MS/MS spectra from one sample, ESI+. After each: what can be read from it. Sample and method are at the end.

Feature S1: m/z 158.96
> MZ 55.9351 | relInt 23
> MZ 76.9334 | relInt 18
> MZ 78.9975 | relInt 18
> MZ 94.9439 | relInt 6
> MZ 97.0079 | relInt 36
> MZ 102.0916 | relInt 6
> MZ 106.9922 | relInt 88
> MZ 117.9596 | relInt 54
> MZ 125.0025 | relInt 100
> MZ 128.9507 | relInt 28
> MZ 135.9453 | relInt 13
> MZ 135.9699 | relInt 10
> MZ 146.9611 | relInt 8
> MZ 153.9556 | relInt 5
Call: Likely calcium adduct ion: CaC4H2NO2Na+. Confidence 0.69. tR 5.3 min.

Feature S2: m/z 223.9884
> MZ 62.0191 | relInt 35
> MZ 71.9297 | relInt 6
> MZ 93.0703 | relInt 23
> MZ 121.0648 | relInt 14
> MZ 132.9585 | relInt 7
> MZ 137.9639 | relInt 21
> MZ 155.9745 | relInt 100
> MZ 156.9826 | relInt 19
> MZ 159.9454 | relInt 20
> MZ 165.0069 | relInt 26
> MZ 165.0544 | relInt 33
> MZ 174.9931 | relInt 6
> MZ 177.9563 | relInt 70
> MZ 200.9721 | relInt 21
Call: Likely inorganic or metal-containing ion. Confidence 0.80. tR 5.3 min.

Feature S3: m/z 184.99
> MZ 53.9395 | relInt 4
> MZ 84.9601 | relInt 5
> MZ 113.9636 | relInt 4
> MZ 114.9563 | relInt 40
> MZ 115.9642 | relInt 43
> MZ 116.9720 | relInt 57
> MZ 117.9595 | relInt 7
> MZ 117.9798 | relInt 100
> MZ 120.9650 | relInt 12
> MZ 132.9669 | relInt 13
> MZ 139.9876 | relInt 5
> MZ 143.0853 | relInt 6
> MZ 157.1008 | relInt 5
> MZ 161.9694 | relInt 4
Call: Likely inorganic or metal-containing ion. Confidence 0.80. tR 5.3 min.

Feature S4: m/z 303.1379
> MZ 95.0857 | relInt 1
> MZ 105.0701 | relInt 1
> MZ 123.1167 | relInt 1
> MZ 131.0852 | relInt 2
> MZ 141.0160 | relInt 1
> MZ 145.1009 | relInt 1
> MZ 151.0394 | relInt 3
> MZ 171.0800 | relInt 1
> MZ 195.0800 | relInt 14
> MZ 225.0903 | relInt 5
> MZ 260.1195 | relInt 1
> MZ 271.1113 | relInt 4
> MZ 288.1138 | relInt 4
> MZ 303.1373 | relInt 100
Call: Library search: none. No confident formula. By mass alone: 145.1009 C11H13+, 123.1167 C9H15+, 105.0701 C8H9+, 95.0857 C7H11+. tR 5.3 min.

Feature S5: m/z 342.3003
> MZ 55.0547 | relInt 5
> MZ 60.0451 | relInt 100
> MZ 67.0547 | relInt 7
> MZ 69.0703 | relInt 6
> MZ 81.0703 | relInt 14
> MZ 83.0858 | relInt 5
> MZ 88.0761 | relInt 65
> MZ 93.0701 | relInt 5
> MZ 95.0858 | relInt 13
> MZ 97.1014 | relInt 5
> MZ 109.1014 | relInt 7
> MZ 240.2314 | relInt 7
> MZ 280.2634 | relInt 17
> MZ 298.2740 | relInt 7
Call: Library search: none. No confident formula. By mass alone: 109.1014 C8H13+, 97.1014 C7H13+, 95.0858 C7H11+, 88.0761 C4H10NO+, 83.0858 C6H11+, 81.0703 C6H9+, 69.0703 C5H9+, 67.0547 C5H7+. tR 5.3 min.

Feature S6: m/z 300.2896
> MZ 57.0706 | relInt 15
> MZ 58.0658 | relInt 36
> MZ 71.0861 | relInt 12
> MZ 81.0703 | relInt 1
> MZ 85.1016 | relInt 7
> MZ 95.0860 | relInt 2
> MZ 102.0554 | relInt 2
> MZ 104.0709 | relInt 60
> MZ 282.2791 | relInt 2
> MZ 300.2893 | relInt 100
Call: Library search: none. No confident formula. By mass alone: 104.0709 C4H10NO2+, 85.1016 C6H13+, 71.0861 C5H11+. tR 5.3 min.

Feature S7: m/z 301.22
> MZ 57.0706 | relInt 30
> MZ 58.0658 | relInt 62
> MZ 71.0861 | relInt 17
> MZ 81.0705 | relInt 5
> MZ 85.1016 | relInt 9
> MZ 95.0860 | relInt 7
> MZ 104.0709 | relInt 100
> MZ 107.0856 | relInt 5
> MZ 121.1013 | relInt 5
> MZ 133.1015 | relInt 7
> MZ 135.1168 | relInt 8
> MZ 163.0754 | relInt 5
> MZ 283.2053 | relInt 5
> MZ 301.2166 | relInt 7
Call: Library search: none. No confident formula. By mass alone: 104.0709 C4H10NO2+, 95.0860 C7H11+, 85.1016 C6H13+, 81.0705 C6H9+, 71.0861 C5H11+. tR 5.3 min.

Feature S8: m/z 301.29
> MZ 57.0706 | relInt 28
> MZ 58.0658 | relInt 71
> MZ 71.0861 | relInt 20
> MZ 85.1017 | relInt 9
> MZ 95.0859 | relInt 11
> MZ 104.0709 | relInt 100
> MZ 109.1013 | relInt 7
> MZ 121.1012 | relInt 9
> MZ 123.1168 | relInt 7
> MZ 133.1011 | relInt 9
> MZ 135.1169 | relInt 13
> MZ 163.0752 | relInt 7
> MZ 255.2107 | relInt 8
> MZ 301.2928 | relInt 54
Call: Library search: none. No confident formula. By mass alone: 135.1169 C10H15+, 133.1011 C10H13+, 123.1168 C9H15+, 121.1012 C9H13+, 109.1013 C8H13+, 95.0859 C7H11+, 85.1017 C6H13+, 71.0861 C5H11+. tR 5.3 min.

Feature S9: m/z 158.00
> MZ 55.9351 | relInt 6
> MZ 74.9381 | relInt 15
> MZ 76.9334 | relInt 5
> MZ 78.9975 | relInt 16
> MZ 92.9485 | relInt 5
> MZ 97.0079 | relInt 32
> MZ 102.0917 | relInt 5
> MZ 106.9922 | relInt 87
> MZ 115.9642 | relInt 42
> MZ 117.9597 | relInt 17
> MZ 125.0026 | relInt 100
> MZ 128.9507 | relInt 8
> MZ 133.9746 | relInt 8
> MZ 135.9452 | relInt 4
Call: Likely inorganic or metal-containing ion. A better scan would help confirm this. Confidence 0.78. tR 5.3 min.

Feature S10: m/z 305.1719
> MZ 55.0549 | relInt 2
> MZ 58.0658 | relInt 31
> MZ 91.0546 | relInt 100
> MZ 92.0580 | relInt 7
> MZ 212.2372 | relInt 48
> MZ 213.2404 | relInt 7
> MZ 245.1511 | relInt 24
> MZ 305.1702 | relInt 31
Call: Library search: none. No confident formula. By mass alone: 91.0546 C7H7+. Often a marker: 91.0546 (benzyl or tropylium); isomers are possible. tR 5.3 min.

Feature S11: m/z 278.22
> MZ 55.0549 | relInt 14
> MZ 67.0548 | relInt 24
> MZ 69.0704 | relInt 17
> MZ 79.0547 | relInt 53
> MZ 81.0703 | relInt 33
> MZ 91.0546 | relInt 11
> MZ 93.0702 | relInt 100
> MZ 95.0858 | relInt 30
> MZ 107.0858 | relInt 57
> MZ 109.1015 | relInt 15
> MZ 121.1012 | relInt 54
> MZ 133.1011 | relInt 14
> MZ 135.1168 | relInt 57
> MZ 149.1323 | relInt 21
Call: Ion formula probably C18H29O2+. What was isolated is the M+1 isotope of that ion. Confidence 0.60. tR 5.3 min.

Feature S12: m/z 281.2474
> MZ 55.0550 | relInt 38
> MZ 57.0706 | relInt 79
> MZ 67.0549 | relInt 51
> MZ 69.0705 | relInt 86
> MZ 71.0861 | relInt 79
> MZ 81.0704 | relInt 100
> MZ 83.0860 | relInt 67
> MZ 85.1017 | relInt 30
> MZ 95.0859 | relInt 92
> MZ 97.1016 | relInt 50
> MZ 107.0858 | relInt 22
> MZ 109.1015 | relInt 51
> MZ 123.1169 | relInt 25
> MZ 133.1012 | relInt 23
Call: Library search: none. No confident formula. By mass alone: 123.1169 C9H15+, 109.1015 C8H13+, 107.0858 C8H11+, 97.1016 C7H13+, 95.0859 C7H11+, 85.1017 C6H13+, 83.0860 C6H11+, 81.0704 C6H9+, 71.0861 C5H11+. tR 5.4 min.

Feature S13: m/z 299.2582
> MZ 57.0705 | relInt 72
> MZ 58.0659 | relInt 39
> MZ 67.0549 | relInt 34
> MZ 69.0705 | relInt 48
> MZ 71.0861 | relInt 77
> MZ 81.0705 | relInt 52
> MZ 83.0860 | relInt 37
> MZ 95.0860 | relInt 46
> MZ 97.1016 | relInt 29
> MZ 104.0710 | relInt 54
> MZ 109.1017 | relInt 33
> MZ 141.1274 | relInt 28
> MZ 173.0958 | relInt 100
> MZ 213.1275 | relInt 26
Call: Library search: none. No confident formula. By mass alone: 141.1274 C9H17O+, 109.1017 C8H13+, 97.1016 C7H13+, 95.0860 C7H11+, 83.0860 C6H11+, 71.0861 C5H11+. tR 5.4 min.

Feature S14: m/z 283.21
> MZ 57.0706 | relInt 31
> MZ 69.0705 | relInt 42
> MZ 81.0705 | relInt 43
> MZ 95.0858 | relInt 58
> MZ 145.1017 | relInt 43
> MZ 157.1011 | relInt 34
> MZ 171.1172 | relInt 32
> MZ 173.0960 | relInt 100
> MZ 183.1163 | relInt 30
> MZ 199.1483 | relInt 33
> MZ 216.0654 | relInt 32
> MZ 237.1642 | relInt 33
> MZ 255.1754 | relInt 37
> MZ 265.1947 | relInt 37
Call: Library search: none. No confident formula. By mass alone: 95.0858 C7H11+, 81.0705 C6H9+. tR 5.4 min.

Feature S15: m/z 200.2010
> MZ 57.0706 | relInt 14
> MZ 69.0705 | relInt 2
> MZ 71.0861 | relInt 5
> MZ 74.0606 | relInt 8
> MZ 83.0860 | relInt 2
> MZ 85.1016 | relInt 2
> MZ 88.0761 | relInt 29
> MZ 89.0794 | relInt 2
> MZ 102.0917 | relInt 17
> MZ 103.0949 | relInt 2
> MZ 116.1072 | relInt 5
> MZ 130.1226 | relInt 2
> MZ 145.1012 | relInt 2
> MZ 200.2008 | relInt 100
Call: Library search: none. No confident formula. By mass alone: 130.1226 C7H16NO+, 116.1072 C6H14NO+, 102.0917 C5H12NO+, 88.0761 C4H10NO+, 85.1016 C6H13+, 83.0860 C6H11+, 74.0606 C3H8NO+, 71.0861 C5H11+. tR 5.4 min.

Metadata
Organism or sample type: Euphorbiaceae
Instrument: Q-Exactive Plus
Preparation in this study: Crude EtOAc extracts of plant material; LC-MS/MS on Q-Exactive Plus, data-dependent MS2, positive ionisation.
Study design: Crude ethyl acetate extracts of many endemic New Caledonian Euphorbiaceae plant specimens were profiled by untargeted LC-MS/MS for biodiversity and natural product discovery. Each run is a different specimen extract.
Extract: ethyl acetate
Method: Q-Exactive Plus, ddMS2, positive mode
Material: plant crude extract
Setting: New Caledonia
Data set: New Caledonian Euphorbiaceae part2
